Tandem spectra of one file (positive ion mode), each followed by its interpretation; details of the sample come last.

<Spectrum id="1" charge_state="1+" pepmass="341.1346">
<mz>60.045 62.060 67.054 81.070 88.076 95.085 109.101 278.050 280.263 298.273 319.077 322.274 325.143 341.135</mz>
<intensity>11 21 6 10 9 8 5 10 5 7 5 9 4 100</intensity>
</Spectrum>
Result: Tentative composition C18H22NaO5+. A better scan would help confirm this. Retention time: 376 s.

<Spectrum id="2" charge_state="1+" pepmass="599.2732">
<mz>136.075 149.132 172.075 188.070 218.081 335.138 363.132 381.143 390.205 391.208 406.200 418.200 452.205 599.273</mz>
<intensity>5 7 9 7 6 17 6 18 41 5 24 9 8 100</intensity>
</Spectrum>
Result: Low-mass fragments fit 149.132 C11H17+, 136.075 C8H10NO+. Tentative formulas, best first: C35H39N2O7+ (96% of fragment height); C27H43N4O9S+ (100% of fragment height). Retention time: 376 s.

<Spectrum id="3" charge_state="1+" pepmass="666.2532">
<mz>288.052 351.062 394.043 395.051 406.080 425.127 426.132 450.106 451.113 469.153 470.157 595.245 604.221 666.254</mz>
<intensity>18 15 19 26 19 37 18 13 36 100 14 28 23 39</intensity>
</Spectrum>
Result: Tentative composition C35H40NO12+. Another ion of the same compound would help confirm this. Retention time: 377 s.

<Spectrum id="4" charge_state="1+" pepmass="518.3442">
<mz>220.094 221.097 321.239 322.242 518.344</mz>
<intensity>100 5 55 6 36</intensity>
<ann>"C10H15NNaO3+" "" "C18H34NaO3+" "" "C28H49NNaO6+ (precursor)"</ann>
</Spectrum>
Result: Tentative composition C28H49NNaO6+. Retention time: 377 s.

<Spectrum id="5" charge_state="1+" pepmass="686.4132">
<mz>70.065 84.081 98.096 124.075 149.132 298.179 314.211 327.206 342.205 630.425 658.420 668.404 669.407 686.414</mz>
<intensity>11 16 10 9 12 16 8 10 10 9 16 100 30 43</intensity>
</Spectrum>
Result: Losses from the precursor: H2O to 668.404, CO to 658.420. Low-mass fragments fit 149.132 C11H17+, 124.075 C7H10NO+, 98.096 C6H12N+, 84.081 C5H10N+, 70.065 C4H8N+. Retention time: 377 s.

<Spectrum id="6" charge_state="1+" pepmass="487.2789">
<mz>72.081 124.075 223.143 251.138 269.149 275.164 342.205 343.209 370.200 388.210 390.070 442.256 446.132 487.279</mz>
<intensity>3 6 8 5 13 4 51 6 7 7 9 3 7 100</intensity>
<ann>"C4H10N+" "C7H10NO+" "C12H19N2O2+" "C13H19N2O3+" "C13H21N2O4+" "C17H23O3+" "C21H28NO3+" "" "C22H28NO4+" "C22H30NO5+" "" "" "" "C27H39N2O6+ (precursor)"</ann>
</Spectrum>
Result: Tentative composition C27H39N2O6+. Another ion of the same compound would help confirm this. Retention time: 378 s.

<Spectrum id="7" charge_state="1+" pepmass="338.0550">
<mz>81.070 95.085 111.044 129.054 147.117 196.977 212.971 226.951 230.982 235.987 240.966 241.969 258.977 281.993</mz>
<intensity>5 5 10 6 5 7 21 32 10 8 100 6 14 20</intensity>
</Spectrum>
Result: Reads as inorganic or metal-containing ion. Retention time: 379 s.

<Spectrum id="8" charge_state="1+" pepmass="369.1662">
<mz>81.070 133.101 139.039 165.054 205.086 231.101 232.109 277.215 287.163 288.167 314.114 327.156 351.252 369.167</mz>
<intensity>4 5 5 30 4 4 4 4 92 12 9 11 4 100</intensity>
<ann>"C6H9+" "C10H13+" "C7H7O3+" "C9H9O3+" "C12H13O3+" "C14H15O3+" "" "" "C18H23O3+" "" "" "C18H24NaO4+" "" "C20H26NaO5+ (precursor)"</ann>
</Spectrum>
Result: Ion C20H26NaO5+, likely [M+Na]+ of C20H26O5; structure open. Retention time: 379 s.
Structure candidates for C20H26O5 [M+Na]+, most likely first: COc1cc(C2C(C)C=CC3CCCCC32)oc(=O)c1COC(C)=O (in silico): 0.09; CC=CC=CCCCCC=Cc1cc(OC)c(COC(C)=O)c(=O)o1 (in silico): 0.03; not listed: 0.88

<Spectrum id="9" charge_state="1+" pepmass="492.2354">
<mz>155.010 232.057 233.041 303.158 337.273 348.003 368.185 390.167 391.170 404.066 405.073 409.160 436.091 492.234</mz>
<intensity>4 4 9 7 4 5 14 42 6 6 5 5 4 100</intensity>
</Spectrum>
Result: Unknown. Retention time: 379 s.

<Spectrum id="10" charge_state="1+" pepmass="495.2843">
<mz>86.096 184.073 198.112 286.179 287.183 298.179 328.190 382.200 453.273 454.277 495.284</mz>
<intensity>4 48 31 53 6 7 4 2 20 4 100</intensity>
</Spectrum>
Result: Losses from the precursor: C2H2O to 453.273. Tentative formulas, best first: C29H39N2O5+ (87% of fragment height). If right, neutral C29H38N2O5, [M+H]+. Under C29H39N2O5+: fragments: 453.273 C27H37N2O4+, 382.200 C23H28NO4+, 328.190 C20H26NO3+, 298.179 C19H24NO2+, 286.179 C18H24NO2+, 198.112 C10H16NO3+, 86.096 C5H12N+. Retention time: 380 s.

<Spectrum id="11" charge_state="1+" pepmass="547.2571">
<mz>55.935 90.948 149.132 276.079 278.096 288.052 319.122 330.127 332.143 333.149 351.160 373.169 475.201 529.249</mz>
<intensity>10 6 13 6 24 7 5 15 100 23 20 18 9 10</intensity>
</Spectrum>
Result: Tentative formulas, best first: C35H35N2O4+ (77% of fragment height). If right, neutral C35H34N2O4, [M+H]+. Under C35H35N2O4+: fragments: 475.201 C31H27N2O3+, 373.169 C27H21N2+, 332.143 C25H18N+, 330.127 C25H16N+, 319.122 C23H15N2+, 278.096 C21H12N+, 149.132 C11H17+. Retention time: 381 s.

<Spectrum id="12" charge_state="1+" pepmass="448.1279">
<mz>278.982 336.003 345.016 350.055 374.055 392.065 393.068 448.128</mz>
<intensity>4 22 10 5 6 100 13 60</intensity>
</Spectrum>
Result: Reads as metal adduct ion. Retention time: 382 s.

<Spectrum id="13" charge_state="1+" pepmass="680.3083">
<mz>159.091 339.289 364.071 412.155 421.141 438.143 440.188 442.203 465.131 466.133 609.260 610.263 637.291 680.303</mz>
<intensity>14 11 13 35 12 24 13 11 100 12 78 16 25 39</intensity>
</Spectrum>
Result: Low-mass fragments fit 159.091 C10H11N2+. Retention time: 382 s.

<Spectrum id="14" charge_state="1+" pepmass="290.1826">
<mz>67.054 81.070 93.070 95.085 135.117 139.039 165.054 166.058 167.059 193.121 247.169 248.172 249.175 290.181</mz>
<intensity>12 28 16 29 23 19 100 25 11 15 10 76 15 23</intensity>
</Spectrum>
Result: Losses from the precursor: C2H2O to 248.172. Low-mass fragments fit 135.117 C10H15+, 95.085 C7H11+, 93.070 C7H9+, 81.070 C6H9+, 67.054 C5H7+. Retention time: 383 s.

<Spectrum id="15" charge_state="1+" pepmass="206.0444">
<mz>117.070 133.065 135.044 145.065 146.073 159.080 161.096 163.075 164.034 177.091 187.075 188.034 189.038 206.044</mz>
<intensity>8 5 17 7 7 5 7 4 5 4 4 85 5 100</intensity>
<ann>"" "" "C8H7O2+" "" "" "" "" "" "C8H6NO3+" "" "" "C10H6NO3+" "" "C10H8NO4+ (precursor)"</ann>
</Spectrum>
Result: Tentative composition C10H8NO4+. A better scan would help confirm this. Retention time: 383 s.

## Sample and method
Organism: Alternaria
Mass spectrometer: Q Exactive
Preparation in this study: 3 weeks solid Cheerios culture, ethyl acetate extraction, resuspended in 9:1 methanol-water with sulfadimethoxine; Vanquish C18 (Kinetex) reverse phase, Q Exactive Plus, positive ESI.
Time: 3 weeks
Material: fungal culture extract
Method: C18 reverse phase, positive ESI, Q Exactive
Extract: ethyl acetate
Title: Chemical and Genetic Fungal Diversity
MassIVE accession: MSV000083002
